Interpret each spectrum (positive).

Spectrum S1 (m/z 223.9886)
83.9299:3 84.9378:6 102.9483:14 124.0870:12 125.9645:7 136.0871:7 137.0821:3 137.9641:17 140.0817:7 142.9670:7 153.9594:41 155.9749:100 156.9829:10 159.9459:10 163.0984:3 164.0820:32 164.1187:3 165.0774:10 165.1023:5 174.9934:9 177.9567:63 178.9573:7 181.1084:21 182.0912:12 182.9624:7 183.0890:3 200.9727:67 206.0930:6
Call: Likely inorganic or metal-containing ion. It comes off at 706 s.

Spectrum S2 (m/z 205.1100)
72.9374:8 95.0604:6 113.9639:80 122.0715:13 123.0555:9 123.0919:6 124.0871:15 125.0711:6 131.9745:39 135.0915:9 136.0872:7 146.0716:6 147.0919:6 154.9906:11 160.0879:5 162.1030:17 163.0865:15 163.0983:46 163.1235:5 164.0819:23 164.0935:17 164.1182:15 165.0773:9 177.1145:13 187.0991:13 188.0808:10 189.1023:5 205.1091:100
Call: Losses from the precursor: H2O to 187.0991, CO to 177.1145. Fragments with one fitting formula: 163.0983 C8H11N4+, 162.1030 C9H12N3+, 147.0919 C9H11N2+, 146.0716 C8H8N3+, 136.0872 C7H10N3+, 135.0915 C8H11N2+, 125.0711 C6H9N2O+, 124.0871 C6H10N3+, 123.0919 C7H11N2+, 123.0555 C6H7N2O+, 122.0715 C6H8N3+, 95.0604 C5H7N2+. It comes off at 705 s.

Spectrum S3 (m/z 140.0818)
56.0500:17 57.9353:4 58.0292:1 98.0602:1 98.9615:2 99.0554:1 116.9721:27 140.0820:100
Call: C6H10N3O+; most likely C6H9N3O as [M+H]+. No structure assigned. It comes off at 702 s.

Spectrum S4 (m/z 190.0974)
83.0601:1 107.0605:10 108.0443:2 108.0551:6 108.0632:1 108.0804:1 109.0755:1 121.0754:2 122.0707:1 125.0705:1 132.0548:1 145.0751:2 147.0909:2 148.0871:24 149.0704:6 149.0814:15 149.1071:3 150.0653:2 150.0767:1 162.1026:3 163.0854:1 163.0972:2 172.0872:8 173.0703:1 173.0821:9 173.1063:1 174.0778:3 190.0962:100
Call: Losses from the precursor: H2O to 172.0872, CO to 162.1026, C2H2O to 148.0871. Fragments with one fitting formula: 172.0872 C10H10N3+, 162.1026 C9H12N3+, 148.0871 C8H10N3+, 108.0551 C5H6N3+, 108.0443 C6H6NO+, 107.0605 C6H7N2+, 83.0601 C4H7N2+. It comes off at 706 s.

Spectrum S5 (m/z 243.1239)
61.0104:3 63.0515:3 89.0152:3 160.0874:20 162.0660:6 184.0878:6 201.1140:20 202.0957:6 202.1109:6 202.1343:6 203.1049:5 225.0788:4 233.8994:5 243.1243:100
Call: Tentative composition C13H15N4O+. It comes off at 704 s.
Possible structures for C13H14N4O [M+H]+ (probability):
- N-[2-[6-(methylamino)pyrazin-2-yl]phenyl]acetamide, CNc1cncc(-c2ccccc2NC(C)=O)n1, p=0.05
- CC(=O)Nc1nc(C)c(-c2ccccc2)c(N)n1 (in silico), p=0.04
- CC(=O)Nc1nc(N)nc(C)c1-c1ccccc1 (in silico), p=0.03
- none of these, p=0.88
Peak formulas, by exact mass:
- 160.0874 C9H10N3+ (C4H5NO lost)
- 162.0660 C8H8N3O+ (C5H7N lost)
- 184.0878 C11H10N3+ (C2H5NO lost)
- 201.1140 C11H13N4+ (C2H2O lost)
- 202.1109 C12H14N2O+•
- 203.1049 C11H13N3O+•
- 243.1243 precursor

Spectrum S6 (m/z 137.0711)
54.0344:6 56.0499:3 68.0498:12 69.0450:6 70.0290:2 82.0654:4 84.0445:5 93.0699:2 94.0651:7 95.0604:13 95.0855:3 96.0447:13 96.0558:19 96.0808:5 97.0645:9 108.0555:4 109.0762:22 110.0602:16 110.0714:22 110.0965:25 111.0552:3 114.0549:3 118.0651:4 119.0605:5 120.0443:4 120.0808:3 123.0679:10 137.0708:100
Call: Composition C7H9N2O+; not identified further. It comes off at 704 s.
Peak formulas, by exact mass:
- 54.0344 C3H4N+ (C4H5NO lost)
- 56.0499 C3H6N+ (C4H3NO lost)
- 68.0498 C4H6N+ (C3H3NO lost)
- 69.0450 C3H5N2+ (C4H4O lost)
- 70.0290 C3H4NO+ (C4H5N lost)
- 82.0654 C5H8N+ (C2HNO lost)
- 84.0445 C4H6NO+ (C3H3N lost)
- 94.0651 C6H8N+ (HNCO lost)
- 95.0604 C5H7N2+ (C2H2O lost)
- 96.0447 C5H6NO+ (C2H3N lost)
- 97.0645 C6H9O+ (CN2 lost)
- 109.0762 C6H9N2+ (CO lost)
- 110.0602 C6H8NO+ (HCN lost)
- 111.0552 C5H7N2O+ (C2H2 lost)
- 119.0605 C7H7N2+ (H2O lost)
- 120.0443 C7H6NO+ (NH3 lost)
- 137.0708 precursor

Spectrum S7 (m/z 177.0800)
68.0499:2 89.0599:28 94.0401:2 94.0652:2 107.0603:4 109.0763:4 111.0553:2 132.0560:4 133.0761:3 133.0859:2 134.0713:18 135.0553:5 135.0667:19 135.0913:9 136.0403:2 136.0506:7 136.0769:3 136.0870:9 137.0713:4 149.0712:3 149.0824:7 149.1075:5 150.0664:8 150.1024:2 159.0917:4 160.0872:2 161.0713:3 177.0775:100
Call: C8H9N4O+; most likely C8H8N4O as [M+H]+. No structure assigned. It comes off at 703 s.
Peak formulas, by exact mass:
- 68.0499 C4H6N+
- 94.0401 C4H4N3+ (C4H5NO lost)
- 94.0652 C6H8N+ (C2HN3O lost)
- 107.0603 C6H7N2+ (C2H2N2O lost)
- 109.0763 C6H9N2+ (C2N2O lost)
- 111.0553 C5H7N2O+ (C3H2N2 lost)
- 132.0560 C7H6N3+ (CH3NO lost)
- 134.0713 C7H8N3+ (HNCO lost)
- 135.0553 C7H7N2O+ (CH2N2 lost)
- 135.0667 C6H7N4+ (C2H2O lost)
- 136.0506 C6H6N3O+ (C2H3N lost)
- 137.0713 C7H9N2O+ (CN2 lost)
- 149.0824 C7H9N4+ (CO lost)
- 150.0664 C7H8N3O+ (HCN lost)
- 177.0775 precursor

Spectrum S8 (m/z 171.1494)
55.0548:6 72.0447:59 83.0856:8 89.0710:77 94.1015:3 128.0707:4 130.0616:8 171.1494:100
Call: C9H19N2O+; most likely C9H18N2O as [M+H]+. No structure assigned. It comes off at 702 s.
Possible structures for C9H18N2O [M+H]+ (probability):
- 3-Cyclohexyl-1,1-dimethylurea, CN(C)C(=O)NC1CCCCC1, p=0.22
- none of these, p=0.78
Peak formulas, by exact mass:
- 55.0548 C4H7+
- 72.0447 C3H6NO+ (C6H13N lost)
- 83.0856 C6H11+ (C3H8N2O lost)
- 89.0710 C3H9N2O+ (C6H10 lost)
- 171.1494 precursor

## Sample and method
Source: Homo sapiens
Acquired on: Q Exactive
Preparation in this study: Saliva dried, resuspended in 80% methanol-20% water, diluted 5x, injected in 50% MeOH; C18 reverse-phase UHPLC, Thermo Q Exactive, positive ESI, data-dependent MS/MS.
Sample metadata: time: 12:00 h; extract: 80% methanol; material: saliva
Dataset: SEED - Saliva Dataset
Tags: saliva, human, SEED
